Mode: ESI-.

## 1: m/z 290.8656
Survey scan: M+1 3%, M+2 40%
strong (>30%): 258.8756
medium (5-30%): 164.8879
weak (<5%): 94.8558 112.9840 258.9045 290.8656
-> Reads as inorganic or metal-containing ion. A better scan would help confirm this. RT = 1769 s CE 21.5.

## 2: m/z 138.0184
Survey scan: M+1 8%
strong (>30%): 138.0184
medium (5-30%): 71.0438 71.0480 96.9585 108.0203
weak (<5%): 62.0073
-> Reads as inorganic or metal-containing ion. A better scan would help confirm this. RT = 1770 s CE 21.5.

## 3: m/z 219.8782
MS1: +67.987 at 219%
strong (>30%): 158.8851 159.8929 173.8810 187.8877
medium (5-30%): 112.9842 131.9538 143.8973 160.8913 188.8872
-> Reads as inorganic or metal-containing ion. RT = 1770 s CE 21.5.

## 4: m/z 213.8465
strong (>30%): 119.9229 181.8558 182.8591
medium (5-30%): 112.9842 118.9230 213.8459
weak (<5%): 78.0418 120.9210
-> Reads as inorganic or metal-containing ion. The spectrum may be mixed. RT = 1770 s CE 21.5.

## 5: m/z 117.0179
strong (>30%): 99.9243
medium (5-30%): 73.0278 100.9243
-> Reads as inorganic or metal-containing ion. A better scan would help confirm this. The spectrum may be mixed. RT = 1770 s CE 21.5.

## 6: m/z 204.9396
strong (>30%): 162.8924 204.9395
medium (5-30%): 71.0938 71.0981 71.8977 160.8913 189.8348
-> Reads as inorganic or metal-containing ion. RT = 1770 s CE 21.5.

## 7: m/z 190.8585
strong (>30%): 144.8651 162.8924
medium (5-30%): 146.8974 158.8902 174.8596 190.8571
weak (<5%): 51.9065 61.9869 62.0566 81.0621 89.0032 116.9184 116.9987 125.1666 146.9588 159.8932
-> Reads as inorganic or metal-containing ion. The spectrum may be mixed. RT = 1771 s CE 21.5.

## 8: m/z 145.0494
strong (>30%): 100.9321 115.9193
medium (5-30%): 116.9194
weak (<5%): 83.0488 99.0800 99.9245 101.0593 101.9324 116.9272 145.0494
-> Reads as inorganic or metal-containing ion. The spectrum may be mixed. RT = 1771 s CE 21.5.

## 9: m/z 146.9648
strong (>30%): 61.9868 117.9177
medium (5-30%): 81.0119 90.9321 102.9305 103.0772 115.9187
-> Reads as inorganic or metal-containing ion. The spectrum may be mixed. RT = 1771 s CE 21.5.

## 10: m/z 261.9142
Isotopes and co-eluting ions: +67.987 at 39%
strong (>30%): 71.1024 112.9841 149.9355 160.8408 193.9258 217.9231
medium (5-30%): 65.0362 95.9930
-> Reads as inorganic or metal-containing ion. RT = 1772 s CE 21.5.

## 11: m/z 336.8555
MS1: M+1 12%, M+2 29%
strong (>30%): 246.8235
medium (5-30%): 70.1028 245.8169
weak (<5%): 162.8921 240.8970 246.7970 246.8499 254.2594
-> Reads as inorganic or metal-containing ion. A better scan would help confirm this. RT = 1772 s CE 21.5.

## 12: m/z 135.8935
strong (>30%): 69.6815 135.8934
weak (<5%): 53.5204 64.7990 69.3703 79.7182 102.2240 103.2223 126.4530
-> Reads as inorganic or metal-containing ion. A better scan would help confirm this. RT = 1773 s CE 21.5.

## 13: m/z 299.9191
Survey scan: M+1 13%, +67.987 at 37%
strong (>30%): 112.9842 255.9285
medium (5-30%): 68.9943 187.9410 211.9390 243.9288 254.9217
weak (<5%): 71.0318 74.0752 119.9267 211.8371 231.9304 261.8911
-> Reads as inorganic or metal-containing ion. RT = 1773 s CE 21.5.

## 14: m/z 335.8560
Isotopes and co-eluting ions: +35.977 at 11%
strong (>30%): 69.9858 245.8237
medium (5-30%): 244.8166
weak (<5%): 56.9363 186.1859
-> Reads as inorganic or metal-containing ion. RT = 1773 s CE 21.5.

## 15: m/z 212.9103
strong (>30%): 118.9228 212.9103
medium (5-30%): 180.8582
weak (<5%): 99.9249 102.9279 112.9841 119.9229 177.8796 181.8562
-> Reads as inorganic or metal-containing ion. RT = 1774 s CE 21.5.

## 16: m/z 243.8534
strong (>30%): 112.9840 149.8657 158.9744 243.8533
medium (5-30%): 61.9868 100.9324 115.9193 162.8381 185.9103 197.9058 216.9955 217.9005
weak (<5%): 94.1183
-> Reads as inorganic or metal-containing ion. RT = 1774 s CE 21.5.

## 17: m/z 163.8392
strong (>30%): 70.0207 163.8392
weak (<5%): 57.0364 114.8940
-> Reads as inorganic or metal-containing ion. A better scan would help confirm this. RT = 1776 s CE 21.5.

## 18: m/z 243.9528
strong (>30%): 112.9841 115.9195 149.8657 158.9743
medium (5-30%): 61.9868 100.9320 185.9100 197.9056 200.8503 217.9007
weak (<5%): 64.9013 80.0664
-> Reads as inorganic or metal-containing ion. The spectrum may be mixed. RT = 1776 s CE 21.5.

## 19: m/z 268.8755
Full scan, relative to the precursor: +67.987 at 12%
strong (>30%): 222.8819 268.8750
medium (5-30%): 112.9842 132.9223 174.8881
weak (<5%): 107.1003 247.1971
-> Reads as inorganic or metal-containing ion. RT = 1776 s CE 21.5.

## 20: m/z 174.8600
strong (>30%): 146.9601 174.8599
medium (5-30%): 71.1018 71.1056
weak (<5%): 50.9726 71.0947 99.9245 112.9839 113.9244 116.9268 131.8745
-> Reads as inorganic or metal-containing ion. The spectrum may be mixed. RT = 1776 s CE 21.5.

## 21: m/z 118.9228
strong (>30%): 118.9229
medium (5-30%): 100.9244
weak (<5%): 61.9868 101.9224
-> Reads as inorganic or metal-containing ion. A better scan would help confirm this. The spectrum may be mixed. RT = 1777 s CE 21.5.

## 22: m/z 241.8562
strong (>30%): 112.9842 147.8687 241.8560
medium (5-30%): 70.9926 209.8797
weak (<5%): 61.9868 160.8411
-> Reads as inorganic or metal-containing ion. RT = 1777 s CE 21.5.

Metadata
Organism or sample type: Solanum lycopersicum
MS platform: Thermo Q Exactive Plus Orbitrap
Treatment: control (no waterlogging)
Strain: Moneymaker
Method: C30 reversed phase, negative mode
Material: roots
Extract: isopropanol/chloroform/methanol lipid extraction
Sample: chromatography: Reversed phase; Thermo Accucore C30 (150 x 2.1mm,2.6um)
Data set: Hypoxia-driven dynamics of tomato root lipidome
